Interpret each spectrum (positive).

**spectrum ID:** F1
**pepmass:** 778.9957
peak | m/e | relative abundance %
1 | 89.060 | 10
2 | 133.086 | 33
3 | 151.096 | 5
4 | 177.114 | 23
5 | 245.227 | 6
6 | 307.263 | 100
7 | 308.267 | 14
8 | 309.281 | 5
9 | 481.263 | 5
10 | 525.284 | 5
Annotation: Small ions: 89.060 C4H9O2+. Retention 421 s.

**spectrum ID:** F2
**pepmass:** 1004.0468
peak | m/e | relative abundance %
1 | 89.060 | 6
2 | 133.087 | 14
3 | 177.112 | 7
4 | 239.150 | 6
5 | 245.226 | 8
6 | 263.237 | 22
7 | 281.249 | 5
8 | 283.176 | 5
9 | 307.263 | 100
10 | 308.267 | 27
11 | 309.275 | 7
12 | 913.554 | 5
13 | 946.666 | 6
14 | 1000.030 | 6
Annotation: Small ions: 89.060 C4H9O2+. Retention 614 s.

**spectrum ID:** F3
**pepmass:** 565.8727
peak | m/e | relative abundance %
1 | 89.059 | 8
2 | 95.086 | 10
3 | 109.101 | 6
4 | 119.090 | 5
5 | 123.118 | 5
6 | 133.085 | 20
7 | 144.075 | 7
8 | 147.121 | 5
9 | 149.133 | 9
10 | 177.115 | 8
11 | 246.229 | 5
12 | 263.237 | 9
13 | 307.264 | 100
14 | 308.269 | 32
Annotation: Small ions: 149.133 C11H17+, 109.101 C8H13+, 95.086 C7H11+. Retention 434 s.

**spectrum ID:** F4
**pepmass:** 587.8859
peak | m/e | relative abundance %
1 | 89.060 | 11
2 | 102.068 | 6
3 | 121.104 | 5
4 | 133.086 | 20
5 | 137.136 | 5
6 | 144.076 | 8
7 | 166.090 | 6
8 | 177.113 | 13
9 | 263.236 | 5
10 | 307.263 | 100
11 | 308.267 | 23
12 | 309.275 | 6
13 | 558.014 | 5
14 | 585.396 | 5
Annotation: Small ions: 89.060 C4H9O2+. Retention 434 s.

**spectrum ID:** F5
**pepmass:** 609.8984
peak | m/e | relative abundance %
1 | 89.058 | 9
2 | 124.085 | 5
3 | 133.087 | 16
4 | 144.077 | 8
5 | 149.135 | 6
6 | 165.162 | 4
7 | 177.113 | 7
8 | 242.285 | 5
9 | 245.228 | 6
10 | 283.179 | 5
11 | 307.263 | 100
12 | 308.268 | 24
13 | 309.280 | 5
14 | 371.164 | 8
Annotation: Small ions: 144.077 C5H10N3O2+. Retention 434 s.

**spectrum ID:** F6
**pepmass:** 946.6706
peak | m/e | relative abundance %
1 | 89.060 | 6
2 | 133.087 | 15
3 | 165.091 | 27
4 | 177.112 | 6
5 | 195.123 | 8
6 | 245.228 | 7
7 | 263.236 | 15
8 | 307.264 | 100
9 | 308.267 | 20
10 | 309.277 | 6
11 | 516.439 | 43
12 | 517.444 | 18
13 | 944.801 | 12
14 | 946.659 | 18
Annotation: Small ions: 89.060 C4H9O2+. Retention 634 s.

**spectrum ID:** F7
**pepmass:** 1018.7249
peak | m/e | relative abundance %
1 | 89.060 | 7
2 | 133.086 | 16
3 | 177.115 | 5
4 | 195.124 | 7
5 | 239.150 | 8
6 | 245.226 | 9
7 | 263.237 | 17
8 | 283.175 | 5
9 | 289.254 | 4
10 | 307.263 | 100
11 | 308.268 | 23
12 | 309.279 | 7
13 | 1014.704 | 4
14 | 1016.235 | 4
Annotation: Small ions: 89.060 C4H9O2+. Retention 636 s.

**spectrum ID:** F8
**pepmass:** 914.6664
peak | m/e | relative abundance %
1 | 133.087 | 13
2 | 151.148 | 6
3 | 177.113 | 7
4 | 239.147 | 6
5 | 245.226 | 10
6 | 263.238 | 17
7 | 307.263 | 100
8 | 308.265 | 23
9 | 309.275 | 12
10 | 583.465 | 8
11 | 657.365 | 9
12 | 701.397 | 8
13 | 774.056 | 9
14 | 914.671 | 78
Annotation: Small ions: 151.148 C11H19+. Retention 704 s.

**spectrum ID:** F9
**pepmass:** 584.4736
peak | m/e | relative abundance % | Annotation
1 | 89.061 | 53 | 
2 | 133.087 | 100 | 
3 | 134.090 | 9 | 
4 | 177.113 | 37 | 
5 | 178.115 | 11 | 
6 | 283.176 | 9 | C12H27O7+
7 | 371.229 | 62 | C16H35O9+
8 | 372.233 | 17 | 
9 | 558.021 | 20 | 
Annotation: Tentatively CCCCCCCCCCCCCCOCCOCCOCCOCCOCCOCCOCCOCCO or a related isomer (C30H62O9, [M+NH4]+). Estimated probability 0.58. Retention 508 s.
Possible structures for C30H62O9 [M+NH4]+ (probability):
- CCCCCCCCCCCCCCOCCOCCOCCOCCOCCOCCOCCOCCO 0.58
- something else 0.42

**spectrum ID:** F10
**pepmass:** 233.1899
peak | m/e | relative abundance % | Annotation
1 | 119.085 | 6 | C9H11+
2 | 135.118 | 4 | C10H15+ (C6H10O lost)
3 | 147.117 | 5 | C11H15+ (C5H10O lost)
4 | 159.082 | 6 | 
5 | 161.095 | 13 | 
6 | 175.106 | 5 | 
7 | 201.128 | 6 | 
8 | 203.141 | 7 | 
9 | 217.158 | 85 | C15H21O+ (CH4 lost)
10 | 218.161 | 13 | 
11 | 233.190 | 100 | C16H25O+ (precursor)
Annotation: Ion formula probably C16H25O+. The call may need more than this one scan. Estimated probability 0.81. Retention 458 s.

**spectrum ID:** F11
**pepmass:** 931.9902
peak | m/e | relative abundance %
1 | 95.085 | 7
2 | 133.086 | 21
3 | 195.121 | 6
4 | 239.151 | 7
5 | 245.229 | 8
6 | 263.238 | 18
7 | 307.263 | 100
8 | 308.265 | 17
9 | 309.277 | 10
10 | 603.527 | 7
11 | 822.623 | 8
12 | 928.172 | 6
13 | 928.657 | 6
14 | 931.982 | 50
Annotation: Small ions: 95.085 C7H11+. Retention 715 s.

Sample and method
MS platform: maXis
Sample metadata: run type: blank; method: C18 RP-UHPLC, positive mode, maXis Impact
Dataset: GFOP - Food - Plate8 normalLQ
Keywords: Global FoodOmics, GFOP, food, beverage, liquid, metabolome
Repository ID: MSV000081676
